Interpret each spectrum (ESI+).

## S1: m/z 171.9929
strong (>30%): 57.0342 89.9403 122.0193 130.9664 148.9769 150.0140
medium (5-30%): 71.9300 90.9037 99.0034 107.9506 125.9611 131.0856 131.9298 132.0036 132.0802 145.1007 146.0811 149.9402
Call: No annotation. Observed at 250 s.

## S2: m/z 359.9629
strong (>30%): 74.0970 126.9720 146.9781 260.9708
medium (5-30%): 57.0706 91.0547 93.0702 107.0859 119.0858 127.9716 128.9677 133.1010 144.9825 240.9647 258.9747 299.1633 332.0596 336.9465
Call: Likely inorganic or metal-containing ion. Observed at 246 s.

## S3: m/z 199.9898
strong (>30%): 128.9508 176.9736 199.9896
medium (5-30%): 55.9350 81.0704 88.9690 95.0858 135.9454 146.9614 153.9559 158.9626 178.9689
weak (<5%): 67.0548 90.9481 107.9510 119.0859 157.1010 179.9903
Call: Likely inorganic or metal-containing ion. Observed at 249 s.

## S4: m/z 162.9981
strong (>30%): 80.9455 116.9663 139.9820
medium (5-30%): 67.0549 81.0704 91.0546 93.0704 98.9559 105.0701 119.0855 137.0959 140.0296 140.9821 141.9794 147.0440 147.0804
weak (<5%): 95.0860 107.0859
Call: Likely inorganic or metal-containing ion. Observed at 247 s.

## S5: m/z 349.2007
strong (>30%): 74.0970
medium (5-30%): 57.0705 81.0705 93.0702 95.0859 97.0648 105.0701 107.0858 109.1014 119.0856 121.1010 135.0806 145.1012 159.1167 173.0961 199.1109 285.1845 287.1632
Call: Best ion formula, uncertain: C20H29O5+. Observed at 254 s.
Peak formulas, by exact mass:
- 285.1845 C19H25O2+ loss of CH2O2 + H2O
- 173.0961 C12H13O+
- 159.1167 C12H15+
- 145.1012 C11H13+
- 135.0806 C9H11O+
- 119.0856 C9H11+
- 109.1014 C8H13+
- 107.0858 C8H11+
- 105.0701 C8H9+
- 97.0648 C6H9O+
- 95.0859 C7H11+
- 93.0702 C7H9+
- 81.0705 C6H9+
- 57.0705 C4H9+

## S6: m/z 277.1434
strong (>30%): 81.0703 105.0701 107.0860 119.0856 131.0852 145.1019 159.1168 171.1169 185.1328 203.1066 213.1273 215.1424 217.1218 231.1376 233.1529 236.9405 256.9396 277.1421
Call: Losses from the precursor: CH2O2 to 231.1376, CH2O2 + H2O to 213.1273, C5H8O4 to 145.1019, C6H10O4 to 131.0852. Low-mass fragments fit 171.1169 C13H15+, 159.1168 C12H15+, 145.1019 C11H13+, 119.0856 C9H11+, 107.0860 C8H11+, 105.0701 C8H9+, 81.0703 C6H9+. Observed at 248 s.

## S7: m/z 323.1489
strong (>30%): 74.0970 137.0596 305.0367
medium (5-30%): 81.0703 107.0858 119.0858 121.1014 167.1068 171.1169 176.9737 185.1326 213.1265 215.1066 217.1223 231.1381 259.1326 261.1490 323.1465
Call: C17H23O6+; most likely C17H22O6 as [M+H]+. No structure assigned. Observed at 247 s.
Peak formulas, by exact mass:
- 323.1465 precursor
- 261.1490 C16H21O3+ loss of CH2O3
- 259.1326 C16H19O3+ loss of CH2O2 + H2O
- 231.1381 C15H19O2+ loss of C2H4O4
- 217.1223 C14H17O2+
- 215.1066 C14H15O2+
- 185.1326 C14H17+
- 171.1169 C13H15+
- 167.1068 C10H15O2+
- 137.0596 C8H9O2+
- 119.0858 C9H11+
- 107.0858 C8H11+
- 81.0703 C6H9+
Ranked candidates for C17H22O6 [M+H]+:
- CC(C)(C)C12CC3OC(=O)C4(CCCC34C13COC(=O)C3O)O2, p=0.07
- CC1CCC23C4C(=O)OC2(OC2OC(=O)C4C2(C)C3(C)C)C1O, p=0.03
- not listed, p=0.90

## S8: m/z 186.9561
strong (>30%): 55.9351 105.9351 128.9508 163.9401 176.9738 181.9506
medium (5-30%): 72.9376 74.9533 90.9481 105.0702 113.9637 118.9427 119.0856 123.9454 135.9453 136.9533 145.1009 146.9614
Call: Likely inorganic or metal-containing ion. Observed at 250 s.

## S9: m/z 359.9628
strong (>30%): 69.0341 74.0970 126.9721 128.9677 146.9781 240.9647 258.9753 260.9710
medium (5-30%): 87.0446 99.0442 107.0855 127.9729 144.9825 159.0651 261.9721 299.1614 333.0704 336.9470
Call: Likely inorganic or metal-containing ion. Observed at 258 s.

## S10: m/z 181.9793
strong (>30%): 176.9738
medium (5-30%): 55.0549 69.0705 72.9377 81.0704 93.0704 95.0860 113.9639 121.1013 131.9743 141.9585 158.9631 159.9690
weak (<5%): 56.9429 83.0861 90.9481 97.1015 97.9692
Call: Likely inorganic or metal-containing ion. Observed at 258 s.

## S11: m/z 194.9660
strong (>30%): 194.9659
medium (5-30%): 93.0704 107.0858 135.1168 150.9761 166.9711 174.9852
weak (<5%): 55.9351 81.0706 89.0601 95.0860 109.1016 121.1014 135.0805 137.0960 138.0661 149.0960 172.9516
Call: Losses from the precursor: CO to 166.9711, CO2 to 150.9761. Observed at 250 s.

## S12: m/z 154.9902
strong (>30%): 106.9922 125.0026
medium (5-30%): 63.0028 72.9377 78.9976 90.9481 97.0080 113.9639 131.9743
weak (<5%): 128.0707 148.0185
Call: Reads as iron adduct ion (FeC4H7N2O+). Observed at 248 s.

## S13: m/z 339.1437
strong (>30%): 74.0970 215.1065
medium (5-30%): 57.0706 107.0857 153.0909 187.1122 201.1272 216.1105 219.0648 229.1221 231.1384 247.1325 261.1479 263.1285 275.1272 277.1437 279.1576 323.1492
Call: C17H23O7+; most likely C17H22O7 as [M+H]+. No structure assigned. Observed at 251 s.
Peak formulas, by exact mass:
- 277.1437 C16H21O4+ loss of CH2O3
- 263.1285 C15H19O4+ loss of C2H4O3
- 247.1325 C15H19O3+ loss of C2H4O4
- 231.1384 C15H19O2+
- 229.1221 C15H17O2+
- 219.0648 C12H11O4+
- 215.1065 C14H15O2+
- 201.1272 C14H17O+
- 187.1122 C13H15O+
- 153.0909 C9H13O2+
- 107.0857 C8H11+
- 57.0706 C4H9+

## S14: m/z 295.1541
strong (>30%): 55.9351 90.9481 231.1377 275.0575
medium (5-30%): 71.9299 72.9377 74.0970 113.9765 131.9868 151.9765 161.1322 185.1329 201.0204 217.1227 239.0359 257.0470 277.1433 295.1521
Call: C16H23O5+; most likely C16H22O5 as [M+H]+. No structure assigned. Some main peaks are unassigned, so the spectrum may be mixed. Observed at 258 s.

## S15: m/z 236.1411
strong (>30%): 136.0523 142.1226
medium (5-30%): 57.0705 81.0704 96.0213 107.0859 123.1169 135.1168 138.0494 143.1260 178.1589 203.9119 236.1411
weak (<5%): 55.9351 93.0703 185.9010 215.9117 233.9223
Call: Best ion formula, uncertain: C11H23ClNO2+. This scan alone may not settle the call. Observed at 243 s.
Peak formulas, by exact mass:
- 236.1411 precursor
- 142.1226 C8H16NO+ loss of C3H7ClO
- 136.0523 C5H11ClNO+
- 135.1168 C10H15+
- 123.1169 C9H15+
- 107.0859 C8H11+
- 96.0213 C2H7ClNO+
- 93.0703 C7H9+
- 81.0704 C6H9+
- 57.0705 C4H9+
Ranked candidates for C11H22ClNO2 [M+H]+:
- CC1(C)CC(O)CC(C)(C)N1OCCCl (in silico), p=0.12
- not listed, p=0.88

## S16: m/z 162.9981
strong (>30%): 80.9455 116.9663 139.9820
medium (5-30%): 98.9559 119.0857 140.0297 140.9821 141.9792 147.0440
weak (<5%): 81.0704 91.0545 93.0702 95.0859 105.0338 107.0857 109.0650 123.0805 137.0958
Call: Likely inorganic or metal-containing ion. Observed at 253 s.

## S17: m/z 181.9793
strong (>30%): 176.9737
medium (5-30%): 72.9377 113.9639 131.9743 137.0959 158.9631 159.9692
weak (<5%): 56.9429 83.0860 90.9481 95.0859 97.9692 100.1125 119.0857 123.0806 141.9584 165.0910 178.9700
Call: Likely inorganic or metal-containing ion. Observed at 247 s.

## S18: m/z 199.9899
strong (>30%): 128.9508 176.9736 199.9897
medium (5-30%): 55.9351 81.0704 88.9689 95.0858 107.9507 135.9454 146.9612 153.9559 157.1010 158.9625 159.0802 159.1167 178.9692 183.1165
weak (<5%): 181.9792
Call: Likely inorganic or metal-containing ion. Observed at 255 s.

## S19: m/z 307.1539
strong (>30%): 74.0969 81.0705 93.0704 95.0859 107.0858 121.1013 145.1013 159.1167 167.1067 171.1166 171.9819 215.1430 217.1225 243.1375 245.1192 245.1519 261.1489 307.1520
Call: Losses from the precursor: CH2O2 to 261.1489, CH2O2 + H2O to 243.1375, C6H10O5 to 145.1013. Low-mass fragments fit 159.1167 C12H15+, 145.1013 C11H13+, 107.0858 C8H11+, 95.0859 C7H11+, 93.0704 C7H9+, 74.0969 C4H12N+. Observed at 251 s.

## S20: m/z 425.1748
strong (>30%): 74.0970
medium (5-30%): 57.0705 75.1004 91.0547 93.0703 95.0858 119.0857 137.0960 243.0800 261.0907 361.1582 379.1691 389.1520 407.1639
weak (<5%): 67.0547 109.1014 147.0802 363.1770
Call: Low-mass fragments fit 137.0960 C9H13O+, 119.0857 C9H11+, 95.0858 C7H11+, 93.0703 C7H9+, 91.0547 C7H7+, 74.0970 C4H12N+. Observed at 246 s.

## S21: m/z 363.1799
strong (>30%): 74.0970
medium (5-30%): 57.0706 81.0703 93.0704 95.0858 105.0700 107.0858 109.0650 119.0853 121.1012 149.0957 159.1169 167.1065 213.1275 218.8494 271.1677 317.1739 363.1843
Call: The ion is C20H27O6+. Some main peaks are unassigned, so the spectrum may be mixed. Observed at 251 s.

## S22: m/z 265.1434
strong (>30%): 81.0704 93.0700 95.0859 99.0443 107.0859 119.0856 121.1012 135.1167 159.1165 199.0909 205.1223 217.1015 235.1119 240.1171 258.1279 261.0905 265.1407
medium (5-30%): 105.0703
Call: C15H21O4+; most likely C15H20O4 as [M+H]+. No structure assigned. Observed at 247 s.
Peak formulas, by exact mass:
- 205.1223 C13H17O2+ loss of C2H4O2
- 159.1165 C12H15+
- 135.1167 C10H15+
- 119.0856 C9H11+
- 107.0859 C8H11+
- 105.0703 C8H9+
- 99.0443 C5H7O2+
- 95.0859 C7H11+
- 93.0700 C7H9+
- 81.0704 C6H9+

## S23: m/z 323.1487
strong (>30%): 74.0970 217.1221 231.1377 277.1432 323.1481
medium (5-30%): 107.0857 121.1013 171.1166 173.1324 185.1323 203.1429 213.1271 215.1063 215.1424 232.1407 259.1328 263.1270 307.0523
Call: C17H23O6+; most likely C17H22O6 as [M+H]+. No structure assigned. Observed at 258 s.
Peak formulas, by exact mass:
- 323.1481 precursor
- 277.1432 C16H21O4+ loss of CH2O2
- 259.1328 C16H19O3+ loss of CH2O2 + H2O
- 231.1377 C15H19O2+ loss of C2H4O4
- 217.1221 C14H17O2+
- 215.1063 C14H15O2+
- 213.1271 C15H17O+
- 203.1429 C14H19O+
- 185.1323 C14H17+
- 173.1324 C13H17+
- 171.1166 C13H15+
- 107.0857 C8H11+
Ranked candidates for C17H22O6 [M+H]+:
- CC(C)(C)C12CC3OC(=O)C4(CCCC34C13COC(=O)C3O)O2, p=0.07
- CC1CCC23C4C(=O)OC2(OC2OC(=O)C4C2(C)C3(C)C)C1O, p=0.03
- not listed, p=0.90

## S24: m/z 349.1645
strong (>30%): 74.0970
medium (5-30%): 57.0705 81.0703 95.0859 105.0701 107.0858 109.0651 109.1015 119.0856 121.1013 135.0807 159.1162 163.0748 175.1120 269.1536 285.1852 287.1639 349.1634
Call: C19H25O6+; most likely C19H24O6 as [M+H]+. No structure assigned. Observed at 255 s.
Peak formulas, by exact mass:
- 349.1634 precursor
- 287.1639 C18H23O3+ loss of CH2O3
- 269.1536 C18H21O2+ loss of CH4O4
- 175.1120 C12H15O+
- 163.0748 C10H11O2+
- 159.1162 C12H15+
- 135.0807 C9H11O+
- 119.0856 C9H11+
- 109.1015 C8H13+
- 109.0651 C7H9O+
- 107.0858 C8H11+
- 105.0701 C8H9+
- 95.0859 C7H11+
- 81.0703 C6H9+
- 57.0705 C4H9+

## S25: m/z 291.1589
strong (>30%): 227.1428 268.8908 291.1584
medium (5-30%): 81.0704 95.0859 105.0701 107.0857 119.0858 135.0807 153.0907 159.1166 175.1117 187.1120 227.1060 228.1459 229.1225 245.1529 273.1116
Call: C17H23O4+; most likely C17H22O4 as [M+H]+. No structure assigned. Observed at 254 s.
Peak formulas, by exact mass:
- 291.1584 precursor
- 229.1225 C15H17O2+ loss of C2H6O2
- 227.1428 C16H19O+ loss of CH2O2 + H2O
- 187.1120 C13H15O+
- 175.1117 C12H15O+
- 159.1166 C12H15+
- 153.0907 C9H13O2+
- 135.0807 C9H11O+
- 119.0858 C9H11+
- 107.0857 C8H11+
- 105.0701 C8H9+
- 95.0859 C7H11+
- 81.0704 C6H9+

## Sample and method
Source given for the study: environmental samples
Acquired on: Q Exactive HF
Preparation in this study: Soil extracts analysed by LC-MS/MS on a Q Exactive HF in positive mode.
Setting: forest
Material: forest soil
Method: positive mode LC-MS/MS, Q Exactive HF
Project: Tuebingen Forest Soil Meta-Metabolome
MassIVE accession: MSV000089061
